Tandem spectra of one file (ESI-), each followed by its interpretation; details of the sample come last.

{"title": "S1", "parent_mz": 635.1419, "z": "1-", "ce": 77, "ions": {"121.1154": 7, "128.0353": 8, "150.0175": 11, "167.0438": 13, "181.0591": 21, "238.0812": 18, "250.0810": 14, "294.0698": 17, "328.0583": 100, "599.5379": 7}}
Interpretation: Tentative formulas, best first: C33H23N4O10- (82% of fragment height). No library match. RT = 674 s

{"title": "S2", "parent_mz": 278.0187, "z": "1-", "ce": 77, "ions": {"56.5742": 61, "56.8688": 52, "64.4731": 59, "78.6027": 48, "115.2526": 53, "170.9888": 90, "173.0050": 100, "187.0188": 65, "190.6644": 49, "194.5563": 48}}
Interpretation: Probably not a sample metabolite as such: calcium adduct ion, CaC16H11Cl-. Confidence 0.65. RT = 651 s

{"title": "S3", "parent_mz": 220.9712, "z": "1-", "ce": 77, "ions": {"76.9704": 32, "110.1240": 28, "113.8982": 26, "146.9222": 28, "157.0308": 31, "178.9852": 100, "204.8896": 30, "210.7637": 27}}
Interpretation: Reads as inorganic or metal-containing ion. Confidence 0.65. RT = 961 s

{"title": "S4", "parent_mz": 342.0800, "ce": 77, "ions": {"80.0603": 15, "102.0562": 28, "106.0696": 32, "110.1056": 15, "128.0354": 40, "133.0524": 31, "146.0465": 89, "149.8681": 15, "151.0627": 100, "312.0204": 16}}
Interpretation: Formula: undetermined. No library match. RT = 692 s

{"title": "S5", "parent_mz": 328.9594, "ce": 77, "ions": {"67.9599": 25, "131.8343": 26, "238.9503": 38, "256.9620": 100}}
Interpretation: Reads as inorganic or metal-containing ion. Confidence 0.65. RT = 960 s

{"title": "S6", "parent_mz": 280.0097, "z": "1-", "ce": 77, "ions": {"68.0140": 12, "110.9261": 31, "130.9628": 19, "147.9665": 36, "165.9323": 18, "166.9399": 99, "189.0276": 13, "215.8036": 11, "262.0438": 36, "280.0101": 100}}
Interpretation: Reads as inorganic or metal-containing ion. Confidence 0.80. RT = 449 s

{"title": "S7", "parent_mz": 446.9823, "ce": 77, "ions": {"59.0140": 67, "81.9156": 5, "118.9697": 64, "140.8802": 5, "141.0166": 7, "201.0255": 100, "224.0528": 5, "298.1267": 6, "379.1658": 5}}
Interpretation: Tentative formulas, best first: C11H12O17P- (65% of fragment height). If right, neutral C11H13O17P, [M-H]-. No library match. RT = 532 s

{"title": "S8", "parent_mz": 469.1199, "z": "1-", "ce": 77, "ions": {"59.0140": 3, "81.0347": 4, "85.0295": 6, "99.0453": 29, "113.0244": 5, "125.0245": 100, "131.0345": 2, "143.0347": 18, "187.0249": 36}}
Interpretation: Ion C17H25O15-, likely [M-H]- of C17H26O15; structure open. Class: Organooxygen compounds. Confidence 0.74. RT = 841 s.
Assigned peaks: 81.0347 C5H5O- | 85.0295 C4H5O2- | 99.0453 C5H7O2- | 113.0244 C5H5O3- | 125.0245 C6H5O3- | 143.0347 C6H7O4- | 187.0249 C7H7O6-

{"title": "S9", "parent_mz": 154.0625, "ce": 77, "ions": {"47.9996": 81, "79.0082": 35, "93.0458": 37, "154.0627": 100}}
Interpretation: Tentative composition C6H8N3O2-. RT = 608 s

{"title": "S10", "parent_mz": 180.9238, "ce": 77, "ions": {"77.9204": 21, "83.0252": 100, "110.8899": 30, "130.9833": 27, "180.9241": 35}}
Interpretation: Reads as inorganic or metal-containing ion. Confidence 0.65. RT = 504 s

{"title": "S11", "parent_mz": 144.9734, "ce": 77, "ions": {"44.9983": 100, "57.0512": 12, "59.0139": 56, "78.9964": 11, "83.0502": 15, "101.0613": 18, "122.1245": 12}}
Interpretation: Formula: undetermined. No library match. RT = 485 s

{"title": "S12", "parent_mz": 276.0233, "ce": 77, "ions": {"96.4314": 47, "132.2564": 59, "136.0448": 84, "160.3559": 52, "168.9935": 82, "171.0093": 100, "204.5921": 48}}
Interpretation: Probably not a sample metabolite as such: calcium adduct ion, CaC13H13O2Cl-. Confidence 0.52. RT = 717 s

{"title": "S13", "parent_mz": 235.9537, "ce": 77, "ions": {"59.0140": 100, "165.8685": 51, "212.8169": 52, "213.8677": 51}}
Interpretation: Reads as inorganic or metal-containing ion. Confidence 0.65. RT = 803 s

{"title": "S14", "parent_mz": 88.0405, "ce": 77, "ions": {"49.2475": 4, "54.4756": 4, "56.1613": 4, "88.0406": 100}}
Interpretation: The ion is C3H6NO2-. This scan alone may not settle the call. RT = 540 s

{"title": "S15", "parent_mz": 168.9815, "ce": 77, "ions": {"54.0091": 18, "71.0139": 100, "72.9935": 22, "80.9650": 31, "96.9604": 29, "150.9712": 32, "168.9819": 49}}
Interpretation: Likely 3-sulfolactic acid, O=C(O)C(O)CS(=O)(=O)O (C3H6O6S, [M-H]-). Confidence 0.74. RT = 765 s.
Structure candidates for C3H6O6S [M-H]-, most likely first: 74% 3-sulfolactic acid, O=C(O)C(O)CS(=O)(=O)O | 26% not listed
Assigned peaks: 71.0139 C3H3O2- (loss of H2O4S) | 72.9935 C2HO3- (loss of CH4O3S) | 80.9650 HO3S- (loss of C3H4O3) | 96.9604 HO4S- (loss of C3H4O2) | 150.9712 C3H3O5S- (loss of H2O) | 168.9819 C3H5O6S- precursor

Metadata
MS platform: Thermo Orbitrap Exploris 240
Sample: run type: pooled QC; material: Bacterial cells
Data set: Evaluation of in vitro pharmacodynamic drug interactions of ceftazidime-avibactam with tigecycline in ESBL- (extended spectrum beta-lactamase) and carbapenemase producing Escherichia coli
